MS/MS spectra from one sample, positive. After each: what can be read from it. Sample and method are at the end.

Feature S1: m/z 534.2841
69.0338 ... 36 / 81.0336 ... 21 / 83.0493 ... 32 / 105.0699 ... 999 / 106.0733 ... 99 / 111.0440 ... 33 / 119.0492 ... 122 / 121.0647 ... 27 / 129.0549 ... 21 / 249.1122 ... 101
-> Tentative formulas, best first: C24H44N3O8S+ 0.11. Fragments with one fitting formula: 105.0699 C8H9+. RT = 7.5 min

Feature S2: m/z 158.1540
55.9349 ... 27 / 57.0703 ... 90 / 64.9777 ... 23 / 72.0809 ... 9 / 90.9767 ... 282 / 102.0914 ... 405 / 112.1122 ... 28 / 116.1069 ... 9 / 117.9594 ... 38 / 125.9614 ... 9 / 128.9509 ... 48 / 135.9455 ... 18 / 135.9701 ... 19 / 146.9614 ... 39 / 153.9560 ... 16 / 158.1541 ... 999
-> C9H20NO+; most likely C9H19NO as [M+H]+. No structure assigned. RT = 7.5 min.
Peak assignments: 57.0703 C4H9+ loss of C5H11NO; 102.0914 C5H12NO+ loss of C4H8; 112.1122 C7H14N+ loss of C2H6O; 158.1541 C9H20NO+ (precursor)

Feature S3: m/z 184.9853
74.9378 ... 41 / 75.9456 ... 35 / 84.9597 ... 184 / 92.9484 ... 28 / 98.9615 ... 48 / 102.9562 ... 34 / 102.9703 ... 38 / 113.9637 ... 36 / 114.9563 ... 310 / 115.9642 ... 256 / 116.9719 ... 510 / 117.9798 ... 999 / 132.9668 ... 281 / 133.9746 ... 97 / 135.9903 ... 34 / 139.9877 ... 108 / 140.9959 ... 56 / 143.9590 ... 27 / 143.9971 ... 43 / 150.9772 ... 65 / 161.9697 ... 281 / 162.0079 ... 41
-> Reads as inorganic or metal-containing ion. RT = 7.5 min

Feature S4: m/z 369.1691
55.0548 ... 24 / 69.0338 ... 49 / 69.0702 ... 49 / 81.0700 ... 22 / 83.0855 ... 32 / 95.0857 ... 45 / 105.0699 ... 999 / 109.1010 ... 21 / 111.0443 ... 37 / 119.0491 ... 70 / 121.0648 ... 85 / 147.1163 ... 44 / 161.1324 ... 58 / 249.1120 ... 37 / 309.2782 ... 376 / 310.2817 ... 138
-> C22H25O5+; most likely C22H24O5 as [M+H]+. No structure assigned. RT = 7.5 min.
Peak assignments: 69.0338 C4H5O+; 69.0702 C5H9+; 95.0857 C7H11+; 105.0699 C8H9+; 119.0491 C8H7O+; 121.0648 C8H9O+; 147.1163 C11H15+; 161.1324 C12H17+
Candidates, with the chance of each: Cc1ccccc1C1OC2COC(c3ccccc3C)OC2C(C(O)CO)O1 as [M+H-H2O]+: 8%; Cc1ccc(C2OCC3OCC4OC(c5ccc(C)cc5)OC4C3O2)cc1 as [M+H]+ (in silico): 7%; Cc1ccc(C2OCC3OC4COC(c5ccc(C)cc5)OC4C3O2)cc1 as [M+H]+ (in silico): 6%; something else: 79%

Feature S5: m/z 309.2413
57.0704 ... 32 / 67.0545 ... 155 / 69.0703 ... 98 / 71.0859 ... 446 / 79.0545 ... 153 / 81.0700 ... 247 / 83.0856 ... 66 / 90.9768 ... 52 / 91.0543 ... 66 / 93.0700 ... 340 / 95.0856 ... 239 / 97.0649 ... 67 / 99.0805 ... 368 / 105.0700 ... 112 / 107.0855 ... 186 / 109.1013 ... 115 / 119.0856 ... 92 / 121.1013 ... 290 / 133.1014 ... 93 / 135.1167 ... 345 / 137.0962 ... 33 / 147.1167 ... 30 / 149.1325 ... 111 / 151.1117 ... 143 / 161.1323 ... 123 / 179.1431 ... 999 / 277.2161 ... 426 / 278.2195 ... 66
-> A weak lead: FA 18:3;O methyl ester, C19H32O3, [M+H]+. RT = 7.5 min.
Peak assignments: 67.0545 C5H7+; 69.0703 C5H9+; 71.0859 C5H11+; 79.0545 C6H7+; 81.0700 C6H9+; 83.0856 C6H11+; 91.0543 C7H7+; 93.0700 C7H9+; 95.0856 C7H11+; 97.0649 C6H9O+; 99.0805 C6H11O+; 105.0700 C8H9+; 107.0855 C8H11+; 109.1013 C8H13+; 119.0856 C9H11+ loss of C10H22O3; 121.1013 C9H13+ loss of C10H20O3; 133.1014 C10H13+ loss of C9H20O3; 135.1167 C10H15+ loss of C9H18O3; 149.1325 C11H17+ loss of C8H16O3; 151.1117 C10H15O+ loss of C9H18O2; 161.1323 C12H17+ loss of C7H16O3; 179.1431 C12H19O+ loss of C7H14O2; 277.2161 C18H29O2+ loss of CH4O

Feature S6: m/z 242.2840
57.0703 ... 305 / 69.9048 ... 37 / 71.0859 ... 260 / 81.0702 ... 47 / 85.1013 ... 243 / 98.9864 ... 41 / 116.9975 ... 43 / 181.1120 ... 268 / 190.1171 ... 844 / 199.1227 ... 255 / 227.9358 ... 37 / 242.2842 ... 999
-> Ion formula C16H36N+; adduct and structure open. RT = 7.5 min

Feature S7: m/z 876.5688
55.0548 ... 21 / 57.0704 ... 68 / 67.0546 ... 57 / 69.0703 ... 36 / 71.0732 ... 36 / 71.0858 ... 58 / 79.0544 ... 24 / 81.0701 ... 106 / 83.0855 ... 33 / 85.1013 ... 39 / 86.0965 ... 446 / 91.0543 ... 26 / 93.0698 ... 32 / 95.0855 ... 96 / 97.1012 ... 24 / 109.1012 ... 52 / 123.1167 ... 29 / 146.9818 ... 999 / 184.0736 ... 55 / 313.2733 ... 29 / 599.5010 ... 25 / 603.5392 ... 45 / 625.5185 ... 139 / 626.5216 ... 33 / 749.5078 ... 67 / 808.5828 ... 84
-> Fragments with one fitting formula: 109.1012 C8H13+, 95.0855 C7H11+, 86.0965 C5H12N+, 81.0701 C6H9+, 71.0858 C5H11+, 67.0546 C5H7+, 57.0704 C4H9+. RT = 7.5 min

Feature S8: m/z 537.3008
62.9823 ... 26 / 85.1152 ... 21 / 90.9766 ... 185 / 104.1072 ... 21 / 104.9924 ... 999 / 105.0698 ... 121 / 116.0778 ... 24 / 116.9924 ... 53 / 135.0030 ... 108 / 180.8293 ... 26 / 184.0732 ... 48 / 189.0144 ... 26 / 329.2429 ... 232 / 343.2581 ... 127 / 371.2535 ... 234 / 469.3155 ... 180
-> Tentative formulas, best first: C26H50O7PS+ 0.85. Top candidate: [M+H]+ of C26H49O7PS. Fragments with one fitting formula: 105.0698 C8H9+. RT = 7.5 min

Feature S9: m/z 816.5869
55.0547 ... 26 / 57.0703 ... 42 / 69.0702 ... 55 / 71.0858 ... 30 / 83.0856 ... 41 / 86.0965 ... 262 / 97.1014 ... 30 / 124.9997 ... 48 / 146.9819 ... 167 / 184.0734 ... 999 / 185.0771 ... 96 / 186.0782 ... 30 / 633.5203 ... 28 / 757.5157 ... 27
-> Ion formula probably C46H84NNaO7P+. RT = 7.5 min.
Peak assignments: 57.0703 C4H9+; 69.0702 C5H9+; 83.0856 C6H11+; 86.0965 C5H12N+; 146.9819 C2H5NaO4P+

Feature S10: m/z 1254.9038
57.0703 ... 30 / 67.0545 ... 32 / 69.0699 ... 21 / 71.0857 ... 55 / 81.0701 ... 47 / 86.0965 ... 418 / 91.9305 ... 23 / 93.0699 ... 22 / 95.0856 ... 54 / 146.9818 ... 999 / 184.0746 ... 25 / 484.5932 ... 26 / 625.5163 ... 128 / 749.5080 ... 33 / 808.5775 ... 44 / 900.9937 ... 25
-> Fragments with one fitting formula: 95.0856 C7H11+, 86.0965 C5H12N+, 71.0857 C5H11+. RT = 7.5 min

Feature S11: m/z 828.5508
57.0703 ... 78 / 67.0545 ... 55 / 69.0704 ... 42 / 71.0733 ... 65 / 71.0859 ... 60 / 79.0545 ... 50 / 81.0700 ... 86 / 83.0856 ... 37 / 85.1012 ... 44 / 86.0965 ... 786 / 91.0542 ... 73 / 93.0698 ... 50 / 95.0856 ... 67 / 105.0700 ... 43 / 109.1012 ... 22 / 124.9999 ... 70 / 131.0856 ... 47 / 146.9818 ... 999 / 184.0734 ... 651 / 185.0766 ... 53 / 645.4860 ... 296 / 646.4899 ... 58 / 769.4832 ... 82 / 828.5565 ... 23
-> C46H80NNaO8P+; most likely C46H80NO8P as [M+Na]+. No structure assigned. RT = 7.5 min.
Peak assignments: 57.0703 C4H9+; 67.0545 C5H7+; 69.0704 C5H9+; 71.0859 C5H11+; 79.0545 C6H7+; 81.0700 C6H9+; 85.1012 C6H13+; 86.0965 C5H12N+; 91.0542 C7H7+; 93.0698 C7H9+; 95.0856 C7H11+; 105.0700 C8H9+; 131.0856 C10H11+; 146.9818 C2H5NaO4P+; 828.5565 C46H80NNaO8P+ (precursor)

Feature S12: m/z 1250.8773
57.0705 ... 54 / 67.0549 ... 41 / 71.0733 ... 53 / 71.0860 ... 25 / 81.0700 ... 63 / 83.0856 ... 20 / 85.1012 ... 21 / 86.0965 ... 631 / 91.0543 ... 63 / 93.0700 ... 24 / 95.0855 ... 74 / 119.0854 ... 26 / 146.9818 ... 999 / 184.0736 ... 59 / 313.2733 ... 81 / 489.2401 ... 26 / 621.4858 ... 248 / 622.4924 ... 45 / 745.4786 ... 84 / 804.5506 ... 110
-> Fragments with one fitting formula: 95.0855 C7H11+, 91.0543 C7H7+, 86.0965 C5H12N+, 81.0700 C6H9+, 57.0705 C4H9+. RT = 7.6 min

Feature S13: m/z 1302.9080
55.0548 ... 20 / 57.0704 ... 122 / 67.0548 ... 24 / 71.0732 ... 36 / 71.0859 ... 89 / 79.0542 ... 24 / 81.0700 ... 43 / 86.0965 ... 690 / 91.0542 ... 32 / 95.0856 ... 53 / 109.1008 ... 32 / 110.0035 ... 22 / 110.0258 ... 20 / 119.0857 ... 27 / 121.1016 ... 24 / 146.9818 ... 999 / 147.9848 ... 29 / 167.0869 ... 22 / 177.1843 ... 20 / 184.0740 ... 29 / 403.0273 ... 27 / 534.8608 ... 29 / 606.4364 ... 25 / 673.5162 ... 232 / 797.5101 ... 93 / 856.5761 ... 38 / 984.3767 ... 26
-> Fragments with one fitting formula: 95.0856 C7H11+, 86.0965 C5H12N+, 71.0859 C5H11+, 57.0704 C4H9+. RT = 7.6 min

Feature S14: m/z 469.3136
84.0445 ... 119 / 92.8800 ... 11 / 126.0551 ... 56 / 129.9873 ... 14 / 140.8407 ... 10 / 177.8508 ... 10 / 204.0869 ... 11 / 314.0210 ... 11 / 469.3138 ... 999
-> Ion formula C24H46NaO7+; adduct and structure open. Another ion of the same compound would help confirm this. RT = 7.6 min

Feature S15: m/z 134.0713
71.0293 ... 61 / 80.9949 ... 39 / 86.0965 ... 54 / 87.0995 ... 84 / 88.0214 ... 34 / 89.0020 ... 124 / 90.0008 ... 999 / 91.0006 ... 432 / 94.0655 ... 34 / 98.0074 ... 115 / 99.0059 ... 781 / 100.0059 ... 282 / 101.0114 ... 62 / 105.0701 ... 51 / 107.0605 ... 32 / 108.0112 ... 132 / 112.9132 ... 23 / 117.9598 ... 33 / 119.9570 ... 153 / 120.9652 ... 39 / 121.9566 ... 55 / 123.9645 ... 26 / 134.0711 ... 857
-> Ion formula probably C7H8N3+. A better scan would help confirm this. Much of the strong signal is not assigned to this ion. RT = 7.6 min

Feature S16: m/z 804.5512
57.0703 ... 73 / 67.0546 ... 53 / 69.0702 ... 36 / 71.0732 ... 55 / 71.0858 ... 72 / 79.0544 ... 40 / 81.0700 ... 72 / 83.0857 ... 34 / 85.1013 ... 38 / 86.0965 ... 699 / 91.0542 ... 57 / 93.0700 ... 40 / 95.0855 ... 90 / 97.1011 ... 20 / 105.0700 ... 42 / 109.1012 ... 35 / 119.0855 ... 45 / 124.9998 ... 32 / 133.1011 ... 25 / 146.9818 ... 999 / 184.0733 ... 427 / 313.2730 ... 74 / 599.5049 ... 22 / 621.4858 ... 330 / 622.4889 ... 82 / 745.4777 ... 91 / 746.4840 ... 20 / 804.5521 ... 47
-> C44H80NNaO8P+; most likely C44H80NO8P as [M+Na]+. No structure assigned. RT = 7.7 min.
Peak assignments: 57.0703 C4H9+; 67.0546 C5H7+; 71.0858 C5H11+; 79.0544 C6H7+; 81.0700 C6H9+; 86.0965 C5H12N+; 91.0542 C7H7+; 93.0700 C7H9+; 95.0855 C7H11+; 105.0700 C8H9+; 119.0855 C9H11+; 146.9818 C2H5NaO4P+; 313.2730 C19H37O3+; 745.4777 C41H71NaO8P+ loss of C3H9N; 804.5521 C44H80NNaO8P+ (precursor)

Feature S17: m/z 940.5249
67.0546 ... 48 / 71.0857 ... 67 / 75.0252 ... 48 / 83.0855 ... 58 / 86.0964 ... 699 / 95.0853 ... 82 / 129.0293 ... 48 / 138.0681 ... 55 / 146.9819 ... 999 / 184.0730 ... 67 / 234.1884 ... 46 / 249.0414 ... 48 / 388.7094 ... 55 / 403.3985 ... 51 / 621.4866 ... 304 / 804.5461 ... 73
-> Fragments with one fitting formula: 95.0853 C7H11+, 86.0964 C5H12N+, 83.0855 C6H11+, 71.0857 C5H11+. RT = 7.7 min

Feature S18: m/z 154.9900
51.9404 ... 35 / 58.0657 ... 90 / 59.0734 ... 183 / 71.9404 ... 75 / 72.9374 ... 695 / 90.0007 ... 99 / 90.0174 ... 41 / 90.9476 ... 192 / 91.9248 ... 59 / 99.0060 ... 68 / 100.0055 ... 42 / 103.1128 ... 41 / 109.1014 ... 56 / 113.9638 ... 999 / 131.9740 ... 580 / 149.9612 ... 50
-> Reads as inorganic or metal-containing ion. RT = 7.7 min

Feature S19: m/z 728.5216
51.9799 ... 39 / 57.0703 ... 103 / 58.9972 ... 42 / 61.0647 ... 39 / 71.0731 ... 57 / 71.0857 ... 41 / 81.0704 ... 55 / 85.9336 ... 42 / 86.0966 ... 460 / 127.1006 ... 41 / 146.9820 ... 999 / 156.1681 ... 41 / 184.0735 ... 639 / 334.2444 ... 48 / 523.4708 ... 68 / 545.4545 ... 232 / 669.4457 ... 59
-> C38H76NNaO8P+; most likely C38H76NO8P as [M+Na]+. No structure assigned. Likely class: Glycerophospholipids. RT = 7.7 min.
Peak assignments: 57.0703 C4H9+; 71.0857 C5H11+; 81.0704 C6H9+; 86.0966 C5H12N+; 146.9820 C2H5NaO4P+; 669.4457 C35H67NaO8P+ loss of C3H9N
